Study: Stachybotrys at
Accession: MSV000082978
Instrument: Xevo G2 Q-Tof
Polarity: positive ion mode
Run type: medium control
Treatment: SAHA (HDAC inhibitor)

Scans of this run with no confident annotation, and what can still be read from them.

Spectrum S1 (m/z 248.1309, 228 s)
77.039[111] (C6H5+); 81.070[170] (C6H9+); 83.085[123] (C6H11+); 92.049[208] (C6H6N+); 94.065[674] (C6H8N+); 105.045[459]
109.065[707] (C7H9O+); 111.081[227] (C7H11O+); 120.044[272] (C7H6NO+); 127.075[111] (C7H11O2+); 128.107[281] (C7H14NO+); 137.059[987] (C8H9O2+)
138.062[129]; 138.091[171] (C8H12NO+); 139.075[626] (C8H11O2+); 156.102[463] (C8H14NO2+ (C6H4O lost)); 204.139[146] (C13H18NO+ (CO2 lost)); 232.133[999]
Identity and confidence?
The ion is C14H18NO3+. Estimated probability 0.99.

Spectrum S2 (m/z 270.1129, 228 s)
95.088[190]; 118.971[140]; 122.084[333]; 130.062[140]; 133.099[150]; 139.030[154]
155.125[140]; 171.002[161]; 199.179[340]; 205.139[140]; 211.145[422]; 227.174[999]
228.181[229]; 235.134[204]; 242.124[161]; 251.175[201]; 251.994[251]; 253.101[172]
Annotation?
The ion is C14H17NNaO3+. This ion alone may not settle the call. Some main peaks are unassigned, so the spectrum may be mixed.

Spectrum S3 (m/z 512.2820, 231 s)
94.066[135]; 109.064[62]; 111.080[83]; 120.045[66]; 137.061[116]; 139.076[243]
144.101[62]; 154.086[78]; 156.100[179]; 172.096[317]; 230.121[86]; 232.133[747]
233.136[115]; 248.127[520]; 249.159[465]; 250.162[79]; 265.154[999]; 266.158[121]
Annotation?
Fragments with one fitting formula: 154.086 C8H12NO2+, 94.066 C6H8N+.

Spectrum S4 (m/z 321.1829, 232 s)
86.096[241] (C5H12N+); 103.057[85]; 109.066[169]; 118.064[130] (C8H8N+); 120.080[999] (C8H10N+); 121.084[99]
128.109[187]; 130.063[308]; 132.103[133]; 151.093[88]; 156.102[92] (C8H14NO2+); 162.092[529] (C10H12NO+)
166.089[160]; 170.068[97]; 195.138[95] (C12H19O2+); 196.138[101]; 197.072[88]; 232.130[126]
What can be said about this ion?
Ion C17H25N2O4+, likely [M+H]+ of C17H24N2O4; structure open. Class: Carboxylic acids and derivatives. Estimated probability 0.84.
Candidates for C17H24N2O4 [M+H]+, with the chance of each: CC(=O)NC(Cc1ccccc1)C(=O)NC(CC(C)C)C(=O)O 0.20; CC(=O)NC(CC(C)C)C(=O)NC(Cc1ccccc1)C(=O)O 0.12; 2-[[(2S)-2-acetamido-3-phenylpropanoyl]amino]hexanoic acid, CCCCC(NC(=O)C(Cc1ccccc1)NC(C)=O)C(=O)O 0.07; COC(=O)C(NC(=O)C(Cc1ccccc1)NC(C)=O)C(C)C 0.04; CCC(C)C(NC(=O)C(Cc1ccccc1)NC(C)=O)C(=O)O (in silico) 0.03; other 0.54

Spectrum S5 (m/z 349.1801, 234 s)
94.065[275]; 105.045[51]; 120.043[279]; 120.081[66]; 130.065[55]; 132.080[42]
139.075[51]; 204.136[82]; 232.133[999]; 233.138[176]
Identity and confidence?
Fragments with one fitting formula: 130.065 C9H8N+, 120.081 C8H10N+, 105.045 C6H5N2+, 94.065 C6H8N+. Candidate ion formulas, none certain: C19H21N6O+, score 0.21.

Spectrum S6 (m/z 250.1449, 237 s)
79.055[312] (C6H7+); 81.069[192] (C6H9+); 91.053[230]; 92.049[265] (C6H6N+); 93.070[235] (C7H9+); 94.064[532]
105.044[946]; 109.065[480] (C7H9O+); 110.095[252]; 111.081[410] (C7H11O+); 115.966[180]; 120.044[357] (C7H6NO+)
128.105[512]; 129.108[225]; 137.058[799] (C8H9O2+); 139.074[819]; 156.101[532] (C8H14NO2+ (C6H6O lost)); 232.132[999] (C14H18NO2+ (H2O lost))
Best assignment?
Ion formula probably C14H20NO3+. Estimated probability 0.75.

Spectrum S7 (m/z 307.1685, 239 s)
92.049[89] (C6H6N+); 94.065[173] (C6H8N+); 105.044[57] (C6H5N2+); 111.080[55] (C7H11O+); 120.044[154] (C7H6NO+); 139.075[112] (C8H11O2+)
172.097[77] (C8H14NO3+); 204.139[47] (C13H18NO+); 232.133[999] (C14H18NO2+ (C2H5NO2 lost)); 233.137[174]
What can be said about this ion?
Tentatively [(8-anilino-8-oxooctanoyl)amino] acetate, CC(=O)ONC(=O)CCCCCCC(=O)Nc1ccccc1 or a related isomer (C16H22N2O4, [M+H]+). Estimated probability 0.50.
Candidates for C16H22N2O4 [M+H]+, with the chance of each: [(8-anilino-8-oxooctanoyl)amino] acetate, CC(=O)ONC(=O)CCCCCCC(=O)Nc1ccccc1 0.12; O=C(O)CNC(=O)CCCCCCC(=O)Nc1ccccc1 (in silico) 0.03; other 0.85

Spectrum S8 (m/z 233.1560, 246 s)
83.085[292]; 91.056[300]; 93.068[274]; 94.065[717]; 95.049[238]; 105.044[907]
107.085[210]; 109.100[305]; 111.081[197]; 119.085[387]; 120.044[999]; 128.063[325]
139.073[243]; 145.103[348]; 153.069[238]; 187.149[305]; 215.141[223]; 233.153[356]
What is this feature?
Mass differences fit CH2O2 to 187.149. Fragments with one fitting formula: 111.081 C7H11O+, 83.085 C6H11+.

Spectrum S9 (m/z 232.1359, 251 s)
55.054[267] (C4H7+); 83.084[181] (C6H11+); 91.053[175]; 92.049[270] (C6H6N+); 93.070[195] (C7H9+); 94.064[778] (C6H8N+)
95.049[306] (C6H7O+); 104.047[170]; 105.044[833]; 105.070[287] (C8H9+); 106.048[191]; 107.085[237] (C8H11+)
120.044[778] (C7H6NO+); 121.047[160]; 139.075[210] (C8H11O2+ (C6H7N lost)); 197.130[153]; 204.140[299]; 232.132[999] (C14H18NO2+ (precursor))
Identity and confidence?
The ion is C14H18NO2+. Estimated probability 1.00.
Candidates for C14H19NO3 [M+H-H2O]+, with the chance of each: 8-anilino-8-oxooctanoic acid, O=C(O)CCCCCCC(=O)Nc1ccccc1 0.30; other 0.70

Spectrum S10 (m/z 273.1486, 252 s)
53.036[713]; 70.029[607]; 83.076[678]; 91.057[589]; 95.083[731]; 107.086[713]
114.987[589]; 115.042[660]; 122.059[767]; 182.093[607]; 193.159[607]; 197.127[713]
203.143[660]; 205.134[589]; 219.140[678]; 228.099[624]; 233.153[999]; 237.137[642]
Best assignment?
Ion formula probably C15H22NaO3+.

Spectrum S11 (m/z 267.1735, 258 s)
55.053[99] (C4H7+); 83.086[78] (C6H11+); 92.050[161] (C6H6N+ from *Nc1ccccc1); 94.065[538] (C6H8N+ from *Nc1ccccc1); 95.069[116]; 105.044[196] (C6H5N2+)
111.081[189] (C7H11O+); 120.045[171] (C7H6NO+ from *C(=O)Nc1ccccc1); 121.063[106]; 139.075[348] (C8H11O2+); 140.078[121]; 154.085[127]
157.085[141] (C8H13O3+ from *C(=O)CCCCCCC(=O)O); 172.097[168] (C8H14NO3+ from *NC(=O)CCCCCCC(=O)O); 204.139[238] (C13H18NO+ from *CCCCCCC(=O)Nc1ccccc1); 205.141[112]; 232.133[999] (C14H18NO2+ (H2O + NH3 lost)); 233.135[538]
Annotation?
[M+NH4]+ of C14H19NO3, probably 8-anilino-8-oxooctanoic acid, O=C(O)CCCCCCC(=O)Nc1ccccc1. Estimated probability 0.82.
Candidates for C14H19NO3 [M+NH4]+, with the chance of each: 8-anilino-8-oxooctanoic acid, O=C(O)CCCCCCC(=O)Nc1ccccc1 0.82; other 0.18

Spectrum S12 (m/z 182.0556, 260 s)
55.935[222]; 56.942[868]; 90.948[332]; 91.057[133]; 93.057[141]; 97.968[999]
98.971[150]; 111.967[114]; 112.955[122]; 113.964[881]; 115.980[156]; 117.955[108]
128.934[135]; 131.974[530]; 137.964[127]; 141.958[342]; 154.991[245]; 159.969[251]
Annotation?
Unassigned.

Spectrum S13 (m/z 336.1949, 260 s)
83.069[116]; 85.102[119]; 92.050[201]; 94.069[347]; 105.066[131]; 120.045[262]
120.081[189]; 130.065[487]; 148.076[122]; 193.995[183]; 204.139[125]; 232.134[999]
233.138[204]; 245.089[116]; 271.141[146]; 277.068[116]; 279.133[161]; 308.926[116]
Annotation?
Fragments with one fitting formula: 130.065 C9H8N+, 120.081 C8H10N+, 92.050 C6H6N+, 85.102 C6H13+.

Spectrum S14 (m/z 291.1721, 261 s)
68.996[145] (C3HO2+); 69.068[152]; 77.037[156] (C6H5+); 94.065[173] (C6H8N+); 97.064[275] (C6H9O+); 105.068[327]
107.085[198] (C8H11+); 117.068[219]; 125.060[418] (C7H9O2+); 127.075[250] (C7H11O2+); 131.086[149] (C10H11+); 143.070[999] (C7H11O3+)
185.130[198]; 187.147[278] (C14H19+); 232.132[782] (C14H18NO2+ (C2H5NO lost)); 233.138[182]; 233.154[252] (C15H21O2+ (CH2N2O lost)); 250.178[203]
Annotation?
Ion formula probably C16H23N2O3+. This ion alone may not settle the call. Estimated probability 0.73.

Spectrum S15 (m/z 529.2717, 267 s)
70.065[64] (C4H8N+); 130.065[225] (C9H8N+); 139.075[114] (C8H11O2+); 172.096[153] (C8H14NO3+); 227.117[999] (C14H15N2O+); 228.121[116]
229.155[270] (C11H21N2O3+); 232.133[455] (C14H18NO2+); 233.136[83]; 255.113[867] (C15H15N2O2+); 256.117[114]; 265.154[856] (C14H21N2O3+)
266.159[109]; 283.107[682] (C16H15N2O3+); 284.110[144]; 380.158[311] (C21H22N3O4+); 381.163[54]; 511.255[58] (C27H35N4O6+ (H2O lost))
Which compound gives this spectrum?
Ion formula probably C27H37N4O7+. This ion alone may not settle the call. Estimated probability 0.77.

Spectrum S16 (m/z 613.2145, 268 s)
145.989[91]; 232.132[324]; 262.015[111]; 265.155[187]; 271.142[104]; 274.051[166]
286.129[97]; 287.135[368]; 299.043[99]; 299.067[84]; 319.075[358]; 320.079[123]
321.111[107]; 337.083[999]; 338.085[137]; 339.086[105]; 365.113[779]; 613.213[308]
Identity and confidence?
Candidate ion formulas, none certain: C23H37N2O17+, score 0.18.

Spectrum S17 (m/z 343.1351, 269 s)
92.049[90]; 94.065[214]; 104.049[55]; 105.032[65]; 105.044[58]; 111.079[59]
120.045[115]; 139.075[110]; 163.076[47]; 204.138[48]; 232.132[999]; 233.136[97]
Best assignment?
Fragments with one fitting formula: 105.044 C6H5N2+, 104.049 C7H6N+, 94.065 C6H8N+, 92.049 C6H6N+. Candidate ion formulas, none certain: C15H23N2O5S+, score 0.17.

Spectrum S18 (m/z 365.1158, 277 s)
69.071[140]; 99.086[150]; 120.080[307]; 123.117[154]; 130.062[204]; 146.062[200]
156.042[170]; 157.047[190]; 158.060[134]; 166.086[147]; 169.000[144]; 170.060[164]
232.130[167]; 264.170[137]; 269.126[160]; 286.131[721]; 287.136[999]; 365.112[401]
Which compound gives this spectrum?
Fragments with one fitting formula: 123.117 C9H15+, 120.080 C8H10N+.

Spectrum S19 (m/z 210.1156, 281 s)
69.068[152]; 70.065[999] (C4H8N+); 71.068[162]; 80.050[166] (C5H6N+); 86.097[245] (C5H12N+); 90.947[162]
91.054[193] (C7H7+); 95.086[169] (C7H11+); 98.061[519] (C5H8NO+); 114.092[257] (C6H12NO+ (C5H4O2 lost)); 127.089[169]; 135.116[233] (C10H15+ (CHNO3 lost))
136.115[380]; 147.116[174]; 155.156[152]; 164.108[353]; 182.117[179] (C10H16NO2+ (CO lost)); 183.148[186]
What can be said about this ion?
Ion formula probably C11H16NO3+. A better scan would help confirm this. Estimated probability 0.87.

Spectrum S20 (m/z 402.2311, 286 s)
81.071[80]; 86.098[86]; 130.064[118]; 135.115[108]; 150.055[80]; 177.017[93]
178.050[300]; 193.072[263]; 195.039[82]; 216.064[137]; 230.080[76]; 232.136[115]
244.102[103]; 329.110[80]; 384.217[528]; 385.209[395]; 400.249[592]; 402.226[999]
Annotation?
Ion formula probably C23H32NO5+.

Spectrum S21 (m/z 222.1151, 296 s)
65.039[225] (C5H5+); 79.054[155] (C6H7+); 82.065[354] (C5H8N+); 91.054[308] (C7H7+); 92.049[222] (C6H6N+); 94.065[410] (C6H8N+)
95.049[404] (C6H7O+); 97.969[215]; 105.045[447]; 110.062[308]; 113.963[486]; 134.095[241]
138.055[999] (C7H8NO2+ (C5H8O lost)); 148.110[367]; 159.969[165]; 165.055[496] (C9H9O3+ (C3H7N lost)); 176.110[235]; 194.118[248] (C11H16NO2+ (CO lost))
What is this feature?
Ion C12H16NO3+, likely [M+H]+ of C12H15NO3; structure open. Estimated probability 0.81.

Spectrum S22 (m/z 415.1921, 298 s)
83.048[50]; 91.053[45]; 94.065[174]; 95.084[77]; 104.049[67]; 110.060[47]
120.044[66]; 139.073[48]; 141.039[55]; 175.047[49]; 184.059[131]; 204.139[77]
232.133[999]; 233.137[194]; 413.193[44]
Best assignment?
Fragments with one fitting formula: 104.049 C7H6N+, 94.065 C6H8N+.

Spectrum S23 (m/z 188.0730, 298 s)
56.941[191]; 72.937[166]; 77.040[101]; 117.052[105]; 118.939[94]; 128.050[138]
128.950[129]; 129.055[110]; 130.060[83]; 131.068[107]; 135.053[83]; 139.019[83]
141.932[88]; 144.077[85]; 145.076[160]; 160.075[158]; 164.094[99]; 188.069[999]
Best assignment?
The ion is C11H10NO2+. A better scan would help confirm this.

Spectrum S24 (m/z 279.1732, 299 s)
55.054[91] (C4H7+); 76.038[60] (C2H6NO2+); 77.038[62] (C6H5+); 92.049[57] (C6H6N+); 94.065[999] (C6H8N+); 95.049[74] (C6H7O+)
105.044[88] (C6H5N2+); 111.080[125] (C7H11O+); 120.045[135] (C7H6NO+); 126.092[92] (C7H12NO+); 128.105[101]; 149.022[115] (C8H5O3+)
154.087[433] (C8H12NO2+); 172.095[254]; 186.111[62] (C9H16NO3+ (C6H7N lost)); 204.137[89] (C13H18NO+ (C2H5NO2 lost)); 247.144[399] (C14H19N2O2+ (CH4O lost)); 248.147[76]
Annotation?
Ion formula probably C15H23N2O3+. Estimated probability 0.61.
Candidates for C15H22N2O3 [M+H]+, with the chance of each: methyl N-(7-anilino-7-oxoheptyl)carbamate, COC(=O)NCCCCCCC(=O)Nc1ccccc1 0.21; other 0.79

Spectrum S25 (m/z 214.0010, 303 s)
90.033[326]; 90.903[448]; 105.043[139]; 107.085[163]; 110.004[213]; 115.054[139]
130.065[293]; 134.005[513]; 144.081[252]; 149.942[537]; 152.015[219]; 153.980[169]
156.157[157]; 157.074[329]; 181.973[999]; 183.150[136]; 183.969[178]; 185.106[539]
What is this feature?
Ion C8H8NO2S2+, likely [M+H]+ of C8H7NO2S2; structure open. Some main peaks are unassigned, so the spectrum may be mixed.
